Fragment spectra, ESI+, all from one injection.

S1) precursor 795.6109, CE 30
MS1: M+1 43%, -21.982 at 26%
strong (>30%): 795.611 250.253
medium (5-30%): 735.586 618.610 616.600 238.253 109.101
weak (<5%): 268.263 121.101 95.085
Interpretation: Low-mass fragments fit 121.101 C9H13+, 109.101 C8H13+, 95.085 C7H11+. Formula: undetermined. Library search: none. Eluted at 1040 s.

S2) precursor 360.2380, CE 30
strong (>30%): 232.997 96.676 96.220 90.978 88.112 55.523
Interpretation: Best ion formula, uncertain: C18H34NO6+. Another ion of the same compound would help confirm this. Much of the strong signal is not assigned to this ion. The spectrum may be mixed. Eluted at 1040 s.

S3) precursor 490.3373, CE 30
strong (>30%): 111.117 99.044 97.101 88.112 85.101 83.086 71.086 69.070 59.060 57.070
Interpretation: Tentative formulas, best first: C25H48NO8+, score 0.79. Under C25H48NO8+: peaks explained: 111.117 C8H15+, 99.044 C5H7O2+, 97.101 C7H13+, 88.112 C5H14N+, 85.101 C6H13+, 83.086 C6H11+, 71.086 C5H11+, 69.070 C5H9+, 57.070 C4H9+. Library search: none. The spectrum may be mixed. Eluted at 1040 s.

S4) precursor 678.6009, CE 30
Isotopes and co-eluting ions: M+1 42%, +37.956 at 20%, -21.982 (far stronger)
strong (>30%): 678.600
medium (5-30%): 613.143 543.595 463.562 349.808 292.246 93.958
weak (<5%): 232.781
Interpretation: The ion is C40H81NNaO5+. Another ion of the same compound would help confirm this. Eluted at 1041 s.

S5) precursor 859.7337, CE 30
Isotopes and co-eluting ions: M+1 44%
strong (>30%): 616.602 250.253 [C17H32N+]
medium (5-30%): 796.673 634.614 [C41H80NO3+] 618.620 604.604 268.264 238.254 184.074
weak (<5%): 113.037
Interpretation: Likely the lipid HexCer 43:1;O3 (C49H95NO9, [M+NH4]+). Confidence 0.81. Eluted at 1042 s.

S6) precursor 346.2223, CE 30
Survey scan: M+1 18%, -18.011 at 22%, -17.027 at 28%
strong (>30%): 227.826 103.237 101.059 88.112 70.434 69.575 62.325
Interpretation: Best ion formula, uncertain: C17H32NO6+. Much of the strong signal is not assigned to this ion. Eluted at 1042 s.

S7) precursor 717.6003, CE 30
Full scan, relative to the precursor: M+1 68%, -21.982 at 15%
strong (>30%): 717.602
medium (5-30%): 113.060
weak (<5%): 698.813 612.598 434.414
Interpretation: Best ion formula, uncertain: C43H82NaO6+. Another ion of the same compound would help confirm this. Eluted at 1042 s.

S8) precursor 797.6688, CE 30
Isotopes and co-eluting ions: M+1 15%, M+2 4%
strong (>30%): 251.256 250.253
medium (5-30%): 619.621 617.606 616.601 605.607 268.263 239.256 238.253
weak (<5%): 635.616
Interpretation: Lipid HexCer 41:2;O2 (C47H89NO8, [M+H]+); chains and positions are not fixed. What was isolated is the M+1 isotope of that ion. Confidence 0.92. Eluted at 1042 s.

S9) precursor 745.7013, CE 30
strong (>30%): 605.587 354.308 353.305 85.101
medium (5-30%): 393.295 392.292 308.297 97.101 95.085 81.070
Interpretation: Low-mass fragments fit 97.101 C7H13+, 95.085 C7H11+, 85.101 C6H13+, 81.070 C6H9+. Formula: undetermined. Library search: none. The spectrum may be mixed. Eluted at 1042 s.

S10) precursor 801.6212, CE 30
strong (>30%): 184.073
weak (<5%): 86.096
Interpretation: Best ion formula, uncertain: C45H87NO8P+. The spectrum may be mixed. Eluted at 1042 s.

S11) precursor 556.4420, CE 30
strong (>30%): 133.086 [C6H13O3+] 89.060 [C4H9O2+]
medium (5-30%): 328.245 177.113 [C8H17O4+] 171.847 123.894
Interpretation: [M+NH4]+ of C28H58O9; a weak lead is Octaethylene glycol monododecyl ether, CCCCCCCCCCCCOCCOCCOCCOCCOCCOCCOCCOCCO or something close to it. Class: Organooxygen compounds. Confidence 0.52. Eluted at 1043 s.
Chance of each structure for C28H58O9 [M+NH4]+: Octaethylene glycol monododecyl ether, CCCCCCCCCCCCOCCOCCOCCOCCOCCOCCOCCOCCO (44%); something else (56%)

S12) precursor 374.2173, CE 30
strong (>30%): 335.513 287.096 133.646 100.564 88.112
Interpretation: Best ion formula, uncertain: C18H32NO7+. A better scan would help confirm this. Much of the strong signal is not assigned to this ion. The spectrum may be mixed. Eluted at 1043 s.

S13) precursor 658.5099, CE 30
strong (>30%): 640.619 269.266 268.266 177.113 [C8H17O4+] 133.086 [C6H13O3+] 89.060 [C4H9O2+]
medium (5-30%): 606.664 481.828 385.228
Interpretation: Best ion formula, uncertain: C33H72NO11+. Confidence 0.69. The spectrum may be mixed. Eluted at 1043 s.
Chance of each structure for C33H68O11 [M+NH4]+: C13-Alcohol-10-ethoxylate, CCCCCCCCCCCCCOCCOCCOCCOCCOCCOCCOCCOCCOCCOCCO (16%); something else (84%)

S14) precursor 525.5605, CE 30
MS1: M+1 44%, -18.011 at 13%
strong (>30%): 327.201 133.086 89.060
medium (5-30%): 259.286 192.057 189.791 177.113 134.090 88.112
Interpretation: Low-mass fragments fit 133.086 C6H13O3+, 89.060 C4H9O2+, 88.112 C5H14N+. Often a marker: 133.086 (polyethylene glycol unit), 89.060 (polyethylene glycol unit); isomers are possible. Formula: undetermined. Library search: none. Eluted at 1043 s.

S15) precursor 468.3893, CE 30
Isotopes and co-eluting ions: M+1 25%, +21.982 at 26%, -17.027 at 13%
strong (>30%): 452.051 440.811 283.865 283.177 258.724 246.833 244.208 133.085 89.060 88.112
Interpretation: Best ion formula, uncertain: C24H54NO7+. Eluted at 1043 s.

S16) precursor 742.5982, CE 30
strong (>30%): 423.346 [C26H47O4+] 201.163 [C15H21+] 85.065 [C5H9O+]
medium (5-30%): 443.317 339.290 159.102 [C8H15O3+] 145.101 [C11H13+] 131.085 [C10H11+] 113.060 [C6H9O2+] 95.085 [C7H11+]
Interpretation: Best ion formula, uncertain: C46H80NO6+. The spectrum may be mixed. Eluted at 1043 s.

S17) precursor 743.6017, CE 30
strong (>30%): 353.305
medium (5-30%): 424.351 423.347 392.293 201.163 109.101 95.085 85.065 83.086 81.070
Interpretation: Best ion formula, uncertain: C46H80NO6+. The spectrum may be mixed. Eluted at 1043 s.

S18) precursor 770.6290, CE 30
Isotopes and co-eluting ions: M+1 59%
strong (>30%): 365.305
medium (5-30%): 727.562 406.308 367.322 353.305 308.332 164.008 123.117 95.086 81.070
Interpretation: Low-mass fragments fit 95.086 C7H11+, 81.070 C6H9+. Formula: undetermined. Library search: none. Eluted at 1044 s.

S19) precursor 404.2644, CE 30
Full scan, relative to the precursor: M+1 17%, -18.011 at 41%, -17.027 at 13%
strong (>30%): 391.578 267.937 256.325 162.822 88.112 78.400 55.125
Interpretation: Best ion formula, uncertain: C20H38NO7+. Another ion of the same compound would help confirm this. Much of the strong signal is not assigned to this ion. Eluted at 1044 s.

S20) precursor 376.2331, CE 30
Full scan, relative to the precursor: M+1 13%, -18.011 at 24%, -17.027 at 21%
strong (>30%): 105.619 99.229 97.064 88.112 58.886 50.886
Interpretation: Best ion formula, uncertain: C18H34NO7+. A better scan would help confirm this. Much of the strong signal is not assigned to this ion. Eluted at 1044 s.

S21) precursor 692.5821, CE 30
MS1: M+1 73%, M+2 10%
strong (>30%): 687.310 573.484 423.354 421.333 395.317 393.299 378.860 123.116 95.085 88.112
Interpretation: The ion is C42H78NO6+. Eluted at 1044 s.

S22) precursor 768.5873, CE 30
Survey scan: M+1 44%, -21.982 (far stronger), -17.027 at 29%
strong (>30%): 768.588 [precursor] 725.546 [C40H79NaO7P+ (loss of C2H5N)] 605.587 164.008 [C2H8NNaO4P+] 120.966
medium (5-30%): 645.581 627.568 [C40H76NaO3+ (loss of C2H8NO4P)] 606.595 85.101 [C6H13+] 81.070 [C6H9+]
Interpretation: C42H84NNaO7P+; most likely C42H84NO7P as [M+Na]+. No structure assigned. Confidence 0.88. Eluted at 1044 s.

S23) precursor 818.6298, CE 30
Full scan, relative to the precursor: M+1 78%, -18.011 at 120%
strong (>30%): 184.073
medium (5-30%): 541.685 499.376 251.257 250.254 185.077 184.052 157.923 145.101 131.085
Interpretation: Low-mass fragments fit 145.101 C11H13+, 131.085 C10H11+. Formula: undetermined. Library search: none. Eluted at 1044 s.

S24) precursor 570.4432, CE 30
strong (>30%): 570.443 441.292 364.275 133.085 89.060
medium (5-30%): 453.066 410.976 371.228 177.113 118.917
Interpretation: Low-mass fragments fit 133.085 C6H13O3+, 89.060 C4H9O2+. Often a marker: 133.085 (polyethylene glycol unit), 89.060 (polyethylene glycol unit); isomers are possible. Formula: undetermined. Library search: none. The spectrum may be mixed. Eluted at 1044 s.

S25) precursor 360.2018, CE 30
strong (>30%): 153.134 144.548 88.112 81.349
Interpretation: Best ion formula, uncertain: C17H30NO7+. Another ion of the same compound would help confirm this. Much of the strong signal is not assigned to this ion. The spectrum may be mixed. Eluted at 1044 s.

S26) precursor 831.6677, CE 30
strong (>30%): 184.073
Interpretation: Lipid PC 39:1 (C47H92NO8P, [M+H]+); chains and positions are not fixed. What was isolated is the M+1 isotope of that ion. Confidence 0.92. The spectrum may be mixed. Eluted at 1045 s.

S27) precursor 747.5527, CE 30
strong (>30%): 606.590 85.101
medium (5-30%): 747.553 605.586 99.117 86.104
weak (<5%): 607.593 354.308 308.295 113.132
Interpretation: Best ion formula, uncertain: C46H76NaO6+. Another ion of the same compound would help confirm this. Much of the strong signal is not assigned to this ion. The spectrum may be mixed. Eluted at 1045 s.

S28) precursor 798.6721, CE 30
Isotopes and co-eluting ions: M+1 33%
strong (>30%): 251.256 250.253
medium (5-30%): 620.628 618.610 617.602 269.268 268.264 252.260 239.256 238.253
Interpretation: Tentatively the lipid HexCer 41:2;O2 (C47H89NO8, [M+H]+). What was isolated is the M+2 isotope of that ion. Confidence 0.58. Eluted at 1045 s.

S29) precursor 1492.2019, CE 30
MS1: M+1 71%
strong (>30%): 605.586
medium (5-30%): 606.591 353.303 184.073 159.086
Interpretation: Best ion formula, uncertain: C84H169N2O14P2+. Another ion of the same compound would help confirm this. Much of the strong signal is not assigned to this ion. Eluted at 1045 s.

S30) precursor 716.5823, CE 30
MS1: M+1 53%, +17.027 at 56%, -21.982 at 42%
strong (>30%): 565.033 397.331 [C24H45O4+] 238.274 133.086 121.087 113.060 [C6H9O2+] 109.899 89.060 85.065 [C5H9O+]
Interpretation: C44H78NO6+; most likely C44H74O6 as [M+NH4]+. No structure assigned. A better scan would help confirm this. Confidence 0.81. Eluted at 1045 s.

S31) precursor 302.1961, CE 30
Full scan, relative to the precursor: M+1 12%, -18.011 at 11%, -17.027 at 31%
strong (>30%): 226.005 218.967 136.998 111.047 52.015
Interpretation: Best ion formula, uncertain: C15H28NO5+. A better scan would help confirm this. Much of the strong signal is not assigned to this ion. Eluted at 1045 s.

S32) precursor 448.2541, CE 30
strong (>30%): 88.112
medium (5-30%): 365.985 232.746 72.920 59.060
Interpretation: Low-mass fragments fit 88.112 C5H14N+, 59.060 C2H7N2+. Formula: undetermined. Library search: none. The spectrum may be mixed. Eluted at 1045 s.

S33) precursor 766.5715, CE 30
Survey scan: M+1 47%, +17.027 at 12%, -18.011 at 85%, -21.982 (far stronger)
strong (>30%): 766.565 [precursor] 723.530 [C40H77NaO7P+ (loss of C2H5N)] 164.008 [C2H8NNaO4P+] 120.966 102.128 [C6H16N+]
medium (5-30%): 625.541 [C41H71NO3+•] 603.567 [C38H76NaO3+ (loss of C4H6NO4P)] 567.907 307.301 95.085 [C7H11+]
Interpretation: C42H82NNaO7P+; most likely C42H82NO7P as [M+Na]+. No structure assigned. Confidence 0.76. Eluted at 1046 s.

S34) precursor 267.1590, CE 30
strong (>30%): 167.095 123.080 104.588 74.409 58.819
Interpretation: Best ion formula, uncertain: C15H23O4+. A better scan would help confirm this. Much of the strong signal is not assigned to this ion. The spectrum may be mixed. Eluted at 1046 s.

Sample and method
Acquired on: Thermo Orbitrap ID-X Tribrid
Run type: pooled QC
Method: positive mode lipidomics, C18
Sample: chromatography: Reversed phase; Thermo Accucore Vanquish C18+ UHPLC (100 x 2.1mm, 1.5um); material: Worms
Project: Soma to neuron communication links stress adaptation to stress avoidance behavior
